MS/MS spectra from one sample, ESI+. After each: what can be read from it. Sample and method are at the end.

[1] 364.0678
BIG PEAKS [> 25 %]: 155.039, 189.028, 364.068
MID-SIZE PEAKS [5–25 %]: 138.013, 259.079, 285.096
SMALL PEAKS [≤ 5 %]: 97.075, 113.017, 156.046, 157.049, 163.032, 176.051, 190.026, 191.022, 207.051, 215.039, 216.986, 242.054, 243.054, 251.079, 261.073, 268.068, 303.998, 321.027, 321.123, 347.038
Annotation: Tentatively CC1N=C(CCSCc2csc(N=C(N)N)n2)NS(=O)(=O)N1 (C10H17N7O2S3, [M+H]+). Estimated probability 0.62. RT 145 s.
Structure candidates for C10H17N7O2S3 [M+H]+, most likely first: CC1N=C(CCSCc2csc(N=C(N)N)n2)NS(=O)(=O)N1: 0.62 | something else: 0.38
Assigned peaks: 364.068 = C10H18N7O2S3+ precursor | 259.079 = C8H15N6S2+ | 216.986 = C5H5N4O2S2+ | 113.017 = C4H5N2S+ | 97.075 = C5H9N2+

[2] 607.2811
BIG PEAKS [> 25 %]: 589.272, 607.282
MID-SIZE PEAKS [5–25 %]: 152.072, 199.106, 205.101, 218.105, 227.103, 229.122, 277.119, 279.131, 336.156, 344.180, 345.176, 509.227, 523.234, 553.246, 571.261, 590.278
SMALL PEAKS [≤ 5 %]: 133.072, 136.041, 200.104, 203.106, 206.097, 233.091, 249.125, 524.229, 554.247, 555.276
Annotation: Best ion formula, uncertain: C38H35N6O2+. Estimated probability 0.58. RT 147 s.
Structure candidates for C38H34N6O2 [M+H]+, most likely first: OC1(Cc2cccc(-c3cccc(-c4ccccn4)n3)n2)CCC(O)(Cc2cccc(-c3cccc(-c4ccccn4)n3)n2)CC1: 0.38 | OC1(Cc2cccc(-c3cccc(-c4ccccn4)n3)n2)CCCC(O)(Cc2cccc(-c3cccc(-c4ccccn4)n3)n2)C1: 0.04 | something else: 0.58
Assigned peaks: 607.282 = C38H35N6O2+ precursor | 589.272 = C38H33N6O+ (H2O lost) | 571.261 = C38H31N6+ (2 H2O lost) | 553.246 = C35H31N5O2+• | 524.229 = C35H30N3O2+ (C3H5N3 lost) | 523.234 = C36H31N2O2+ (C2H4N4 lost) | 336.156 = C19H20N4O2+• | 277.119 = C15H13N6+ | 249.125 = C16H15N3+• | 233.091 = C10H11N5O2+• | 229.122 = C15H17O2+ | 227.103 = C11H11N6+ | 218.105 = C12H14N2O2+• | 206.097 = C15H12N+ | 205.101 = C16H13+ | 203.106 = C13H15O2+ | 200.104 = C11H12N4+• | 199.106 = C7H13N5O2+•

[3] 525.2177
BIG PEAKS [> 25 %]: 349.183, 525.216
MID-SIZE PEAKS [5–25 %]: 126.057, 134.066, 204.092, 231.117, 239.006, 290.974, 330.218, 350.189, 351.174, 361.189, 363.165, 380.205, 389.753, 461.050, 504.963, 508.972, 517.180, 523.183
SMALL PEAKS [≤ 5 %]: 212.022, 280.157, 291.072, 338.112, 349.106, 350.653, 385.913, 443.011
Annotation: Best ion formula, uncertain: C20H38NaO14+. This scan alone may not settle the call. Estimated probability 0.71. RT 152 s.
Structure candidates for C20H38O14 [M+Na]+, most likely first: O=C(O)C1OC(OCCOCCOCCOCCOCCOCCOCCO)C(O)C(O)C1O (in silico): 0.10 | something else: 0.90
Assigned peaks: 525.216 = C20H38NaO14+ precursor | 363.165 = C16H27O9+ | 349.183 = C14H30NaO8+ | 231.117 = C18H15+

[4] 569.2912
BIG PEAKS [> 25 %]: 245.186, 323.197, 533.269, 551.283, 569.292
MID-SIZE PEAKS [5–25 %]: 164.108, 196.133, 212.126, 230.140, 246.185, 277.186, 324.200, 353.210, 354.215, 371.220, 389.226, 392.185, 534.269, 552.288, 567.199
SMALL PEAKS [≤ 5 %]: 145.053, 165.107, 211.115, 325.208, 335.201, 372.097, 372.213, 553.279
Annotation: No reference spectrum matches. No formula scored well. Losses from the precursor: 2 H2O to 533.269, C6H12O6 to 389.226, C12H20O10 to 245.186. RT 153 s.

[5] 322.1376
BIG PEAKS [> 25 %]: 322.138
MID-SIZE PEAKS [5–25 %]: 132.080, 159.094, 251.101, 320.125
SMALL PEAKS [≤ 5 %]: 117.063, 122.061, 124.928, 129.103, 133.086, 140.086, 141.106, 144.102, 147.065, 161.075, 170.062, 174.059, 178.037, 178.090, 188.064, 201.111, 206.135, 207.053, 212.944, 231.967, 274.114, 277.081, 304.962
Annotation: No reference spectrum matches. No formula scored well. Small ions: 144.102 C7H14NO2+, 132.080 C9H10N+, 122.061 C7H8NO+. RT 153 s.

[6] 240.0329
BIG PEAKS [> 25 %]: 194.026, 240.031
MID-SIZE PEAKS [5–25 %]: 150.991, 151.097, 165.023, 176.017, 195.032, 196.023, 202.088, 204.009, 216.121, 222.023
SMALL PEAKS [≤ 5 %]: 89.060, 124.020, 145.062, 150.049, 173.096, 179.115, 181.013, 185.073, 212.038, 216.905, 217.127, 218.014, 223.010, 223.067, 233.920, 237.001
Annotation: Ion C10H10NO4S+, likely [M+H]+ of C10H9NO4S; structure open. RT 154 s.

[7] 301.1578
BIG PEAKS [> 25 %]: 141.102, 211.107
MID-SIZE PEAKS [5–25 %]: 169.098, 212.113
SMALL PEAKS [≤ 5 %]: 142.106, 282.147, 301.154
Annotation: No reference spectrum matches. Ranked ion formulas (unconfirmed): C14H25N2O3S+, score 0.60. The first would be C14H24N2O3S as [M+H]+. Assuming C14H25N2O3S+: fragment formulas: 211.107 C10H15N2O3+, 141.102 C7H13N2O+. RT 154 s.

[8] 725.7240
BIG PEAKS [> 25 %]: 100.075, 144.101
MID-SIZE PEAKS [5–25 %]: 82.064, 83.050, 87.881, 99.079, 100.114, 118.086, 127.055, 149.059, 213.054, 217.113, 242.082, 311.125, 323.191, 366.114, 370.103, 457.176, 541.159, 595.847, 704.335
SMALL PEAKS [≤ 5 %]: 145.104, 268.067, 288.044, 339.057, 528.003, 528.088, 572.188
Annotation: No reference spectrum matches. No formula scored well. Small ions: 127.055 C10H7+, 118.086 C5H12NO2+, 83.050 C5H7O+, 82.064 C5H8N+. RT 154 s.

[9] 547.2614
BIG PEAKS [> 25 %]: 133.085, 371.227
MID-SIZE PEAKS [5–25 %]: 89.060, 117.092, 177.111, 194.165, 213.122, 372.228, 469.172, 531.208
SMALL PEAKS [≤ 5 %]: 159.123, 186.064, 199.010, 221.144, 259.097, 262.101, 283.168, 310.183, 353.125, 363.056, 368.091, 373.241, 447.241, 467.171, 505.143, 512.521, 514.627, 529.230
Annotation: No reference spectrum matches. No formula scored well. Losses from the precursor: C6H8O6 to 371.227. Small ions: 89.060 C4H9O2+. Often a marker: 89.060 (polyethylene glycol unit); isomers are possible. RT 159 s.

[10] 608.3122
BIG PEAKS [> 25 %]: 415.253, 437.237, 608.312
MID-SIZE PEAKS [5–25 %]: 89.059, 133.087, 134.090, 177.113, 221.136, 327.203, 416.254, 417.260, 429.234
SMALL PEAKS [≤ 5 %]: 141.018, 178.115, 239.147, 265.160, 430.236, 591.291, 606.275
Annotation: Best ion formula, uncertain: C24H50NO16+. This ion alone may not settle the call. Estimated probability 0.86. RT 165 s.
Assigned peaks: 608.312 = C24H50NO16+ precursor | 429.234 = C18H37O11+ | 415.253 = C18H39O10+ | 239.147 = C10H23O6+ | 89.059 = C4H9O2+

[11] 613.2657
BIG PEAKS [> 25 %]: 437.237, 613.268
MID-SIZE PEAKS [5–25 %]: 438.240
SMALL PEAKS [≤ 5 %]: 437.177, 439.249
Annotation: Ion C24H46NaO16+, likely [M+Na]+ of C24H46O16; structure open. This ion alone may not settle the call. Estimated probability 0.82. RT 166 s.

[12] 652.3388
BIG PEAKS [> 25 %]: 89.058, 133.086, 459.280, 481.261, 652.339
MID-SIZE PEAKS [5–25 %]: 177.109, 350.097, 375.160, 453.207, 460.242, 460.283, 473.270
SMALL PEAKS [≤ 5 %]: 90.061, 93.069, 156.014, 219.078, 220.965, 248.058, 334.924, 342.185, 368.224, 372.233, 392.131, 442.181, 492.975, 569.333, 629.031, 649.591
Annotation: Best ion formula, uncertain: C26H54NO17+. This ion alone may not settle the call. RT 170 s.

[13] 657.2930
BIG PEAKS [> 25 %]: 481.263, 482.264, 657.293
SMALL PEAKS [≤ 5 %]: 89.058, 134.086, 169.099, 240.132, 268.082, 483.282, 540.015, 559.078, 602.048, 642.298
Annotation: Ion C26H50NaO17+, likely [M+Na]+ of C26H50O17; structure open. This scan alone may not settle the call. Estimated probability 0.78. RT 171 s.
Structure candidates for C26H50O17 [M+Na]+, most likely first: O=C(O)C1OC(OCCOCCOCCOCCOCCOCCOCCOCCOCCOCCO)C(O)C(O)C1O (in silico): 0.11 | something else: 0.89

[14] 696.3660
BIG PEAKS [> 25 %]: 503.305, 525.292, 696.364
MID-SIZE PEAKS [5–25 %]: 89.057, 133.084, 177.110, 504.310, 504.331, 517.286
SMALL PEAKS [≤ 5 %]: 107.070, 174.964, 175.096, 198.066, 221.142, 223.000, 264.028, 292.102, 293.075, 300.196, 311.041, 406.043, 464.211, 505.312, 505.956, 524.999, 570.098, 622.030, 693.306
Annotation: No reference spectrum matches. No formula scored well. Small ions: 107.070 C4H11O3+. RT 174 s.

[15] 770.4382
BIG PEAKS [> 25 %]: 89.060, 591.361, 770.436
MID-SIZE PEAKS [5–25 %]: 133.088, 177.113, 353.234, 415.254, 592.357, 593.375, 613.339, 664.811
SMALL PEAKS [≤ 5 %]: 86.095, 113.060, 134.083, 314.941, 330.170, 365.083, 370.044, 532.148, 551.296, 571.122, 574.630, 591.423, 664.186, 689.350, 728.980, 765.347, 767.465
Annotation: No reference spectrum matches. No formula scored well. Small ions: 113.060 C6H9O2+, 89.060 C4H9O2+, 86.095 C5H12N+. Often a marker: 89.060 (polyethylene glycol unit); isomers are possible. RT 182 s.

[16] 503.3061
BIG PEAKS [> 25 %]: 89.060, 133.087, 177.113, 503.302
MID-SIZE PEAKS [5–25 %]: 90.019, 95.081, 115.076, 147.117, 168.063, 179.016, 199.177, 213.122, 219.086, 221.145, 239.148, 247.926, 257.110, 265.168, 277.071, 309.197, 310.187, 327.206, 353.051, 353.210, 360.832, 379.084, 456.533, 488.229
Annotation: Composition C22H47O12+; not identified further. RT 184 s.

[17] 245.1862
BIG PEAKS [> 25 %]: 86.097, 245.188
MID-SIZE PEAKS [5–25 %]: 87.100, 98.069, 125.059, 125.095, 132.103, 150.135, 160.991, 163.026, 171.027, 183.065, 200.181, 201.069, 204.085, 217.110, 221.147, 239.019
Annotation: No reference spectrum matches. Ranked ion formulas (unconfirmed): C12H25N2O3+, score 0.09. Small ions: 86.097 C5H12N+. Often a marker: 86.097 (leucine or isoleucine immonium); isomers are possible. RT 198 s.

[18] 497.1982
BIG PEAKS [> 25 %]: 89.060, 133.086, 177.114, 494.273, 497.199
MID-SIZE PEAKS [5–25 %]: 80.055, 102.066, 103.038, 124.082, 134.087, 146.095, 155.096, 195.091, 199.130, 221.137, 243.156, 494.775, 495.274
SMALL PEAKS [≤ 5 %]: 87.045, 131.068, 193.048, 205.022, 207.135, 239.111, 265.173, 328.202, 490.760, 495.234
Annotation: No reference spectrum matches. No formula scored well. Small ions: 146.095 C10H12N+, 89.060 C4H9O2+. Often a marker: 89.060 (polyethylene glycol unit); isomers are possible. RT 216 s.

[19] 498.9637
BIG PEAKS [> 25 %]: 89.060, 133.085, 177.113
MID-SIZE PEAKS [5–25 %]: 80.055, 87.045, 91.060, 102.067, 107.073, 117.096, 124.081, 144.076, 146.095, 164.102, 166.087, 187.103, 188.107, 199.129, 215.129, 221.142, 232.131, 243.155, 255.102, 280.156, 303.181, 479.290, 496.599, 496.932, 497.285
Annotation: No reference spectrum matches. No formula scored well. Small ions: 144.076 C5H10N3O2+, 89.060 C4H9O2+, 87.045 C4H7O2+. Often a marker: 89.060 (polyethylene glycol unit); isomers are possible. RT 237 s.

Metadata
Source: Homo sapiens
Mass spectrometer: maXis impact HD
Run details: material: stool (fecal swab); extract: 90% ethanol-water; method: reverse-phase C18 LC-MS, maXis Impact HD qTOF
Data set: American Gut Phase 1 - Metabolomics
